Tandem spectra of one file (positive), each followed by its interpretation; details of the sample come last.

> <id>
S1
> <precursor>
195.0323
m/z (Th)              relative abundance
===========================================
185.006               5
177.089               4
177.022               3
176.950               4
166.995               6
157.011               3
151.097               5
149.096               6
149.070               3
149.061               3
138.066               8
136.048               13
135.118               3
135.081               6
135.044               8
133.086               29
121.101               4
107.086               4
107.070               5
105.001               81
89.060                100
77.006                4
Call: Best ion formula, uncertain: C6H11O5S+. Confidence 0.65. Observed at 55 s.
Annotated peaks: 107.070 C4H11O3+ | 105.001 C3H5O2S+ | 89.060 C4H9O2+

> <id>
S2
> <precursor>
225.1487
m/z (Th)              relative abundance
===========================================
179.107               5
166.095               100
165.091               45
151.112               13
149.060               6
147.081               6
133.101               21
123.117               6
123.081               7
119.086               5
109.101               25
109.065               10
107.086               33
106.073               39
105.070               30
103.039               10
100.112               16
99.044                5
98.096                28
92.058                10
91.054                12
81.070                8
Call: Ion C13H21O3+, likely [M+H]+ of C13H20O3; structure open. Observed at 172 s.

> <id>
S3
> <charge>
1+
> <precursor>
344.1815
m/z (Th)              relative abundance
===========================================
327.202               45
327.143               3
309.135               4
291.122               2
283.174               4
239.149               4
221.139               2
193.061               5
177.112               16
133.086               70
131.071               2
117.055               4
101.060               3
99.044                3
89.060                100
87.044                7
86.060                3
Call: Best ion formula, uncertain: C15H26N3O6+. Confidence 0.51. Observed at 209 s.
Annotated peaks: 177.112 C8H17O4+ | 133.086 C6H13O3+ | 89.060 C4H9O2+ | 87.044 C4H7O2+

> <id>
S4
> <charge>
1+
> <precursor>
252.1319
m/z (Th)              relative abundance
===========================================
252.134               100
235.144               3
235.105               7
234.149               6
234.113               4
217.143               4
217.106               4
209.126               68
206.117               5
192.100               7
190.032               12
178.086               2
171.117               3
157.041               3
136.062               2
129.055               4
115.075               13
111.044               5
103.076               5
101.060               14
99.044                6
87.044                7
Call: Tentative formulas, best first: C10H19N3NaO3+ (56% of fragment height). Precursor loses NH3 to 235.105, HNCO to 209.126. Low-mass fragments fit 129.055 C6H9O3+, 115.075 C6H11O2+, 111.044 C6H7O2+, 103.076 C5H11O2+, 101.060 C5H9O2+, 99.044 C5H7O2+, 87.044 C4H7O2+. Observed at 232 s.

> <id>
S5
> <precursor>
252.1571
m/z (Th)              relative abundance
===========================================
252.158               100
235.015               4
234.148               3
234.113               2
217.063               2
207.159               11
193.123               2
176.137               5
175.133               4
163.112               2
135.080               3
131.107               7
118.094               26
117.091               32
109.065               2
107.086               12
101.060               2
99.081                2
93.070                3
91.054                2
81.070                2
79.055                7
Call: Ion C12H23NNaO3+, likely [M+Na]+ of C12H23NO3; structure open. Another ion of the same compound would help confirm this. Confidence 0.85. Observed at 273 s.
Annotated peaks: 252.158 C12H23NNaO3+ (precursor) | 193.123 C12H17O2+ | 175.133 C9H19O3+ | 163.112 C11H15O+ | 135.080 C9H11O+ | 131.107 C7H15O2+ | 117.091 C6H13O2+ | 109.065 C7H9O+ | 107.086 C8H11+ | 101.060 C5H9O2+ | 99.081 C6H11O+ | 93.070 C7H9+ | 91.054 C7H7+ | 81.070 C6H9+ | 79.055 C6H7+

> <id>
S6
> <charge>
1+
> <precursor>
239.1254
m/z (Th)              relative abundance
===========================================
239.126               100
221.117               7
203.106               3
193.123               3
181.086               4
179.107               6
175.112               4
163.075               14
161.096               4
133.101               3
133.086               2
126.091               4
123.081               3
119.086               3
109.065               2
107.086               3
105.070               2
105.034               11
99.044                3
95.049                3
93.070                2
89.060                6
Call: Ion formula C11H20NaO4+; adduct and structure open. Another ion of the same compound would help confirm this. Confidence 0.97. Observed at 291 s.
Annotated peaks: 239.126 C11H20NaO4+ (precursor) | 179.107 C11H15O2+ | 161.096 C11H13O+ | 133.101 C10H13+ | 133.086 C6H13O3+ | 123.081 C8H11O+ | 119.086 C9H11+ | 109.065 C7H9O+ | 107.086 C8H11+ | 105.070 C8H9+ | 105.034 C7H5O+ | 99.044 C5H7O2+ | 95.049 C6H7O+ | 93.070 C7H9+ | 89.060 C4H9O2+

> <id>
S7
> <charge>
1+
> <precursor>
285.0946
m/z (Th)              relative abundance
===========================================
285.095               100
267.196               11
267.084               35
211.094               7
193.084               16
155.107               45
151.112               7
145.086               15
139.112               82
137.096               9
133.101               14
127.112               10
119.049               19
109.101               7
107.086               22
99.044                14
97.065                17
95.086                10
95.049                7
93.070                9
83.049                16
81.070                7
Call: Ion C11H18NaO7+, likely [M+Na]+ of C11H18O7; structure open. Another ion of the same compound would help confirm this. Confidence 0.85. Observed at 301 s.
Annotated peaks: 285.095 C11H18NaO7+ (precursor) | 267.084 C11H16NaO6+ | 211.094 C9H16NaO4+ | 193.084 C9H14NaO3+ | 155.107 C9H15O2+ | 145.086 C7H13O3+ | 139.112 C9H15O+ | 137.096 C9H13O+ | 133.101 C10H13+ | 127.112 C8H15O+ | 119.049 C8H7O+ | 109.101 C8H13+ | 107.086 C8H11+ | 99.044 C5H7O2+ | 97.065 C6H9O+ | 95.086 C7H11+ | 95.049 C6H7O+ | 93.070 C7H9+ | 83.049 C5H7O+ | 81.070 C6H9+

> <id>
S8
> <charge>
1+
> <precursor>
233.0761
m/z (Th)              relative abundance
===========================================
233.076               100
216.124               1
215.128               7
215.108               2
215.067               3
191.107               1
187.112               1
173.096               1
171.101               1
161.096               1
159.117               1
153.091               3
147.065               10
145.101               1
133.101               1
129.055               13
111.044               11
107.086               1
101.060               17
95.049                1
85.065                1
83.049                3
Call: Low-mass fragments fit 147.065 C6H11O4+, 145.101 C11H13+, 129.055 C6H9O3+, 107.086 C8H11+, 101.060 C5H9O2+, 95.049 C6H7O+. Observed at 324 s.

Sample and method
Source given for the study: environmental samples
Mass spectrometer: Q Exactive
Preparation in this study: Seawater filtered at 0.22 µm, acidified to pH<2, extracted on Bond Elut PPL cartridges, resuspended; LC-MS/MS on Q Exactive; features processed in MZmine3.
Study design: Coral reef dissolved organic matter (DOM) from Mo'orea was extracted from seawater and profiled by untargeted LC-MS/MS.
Method: Q Exactive LC-MS/MS, PPL extract
Material: seawater DOM (PPL extract)
Setting: coral reef, Mo'orea
Dataset: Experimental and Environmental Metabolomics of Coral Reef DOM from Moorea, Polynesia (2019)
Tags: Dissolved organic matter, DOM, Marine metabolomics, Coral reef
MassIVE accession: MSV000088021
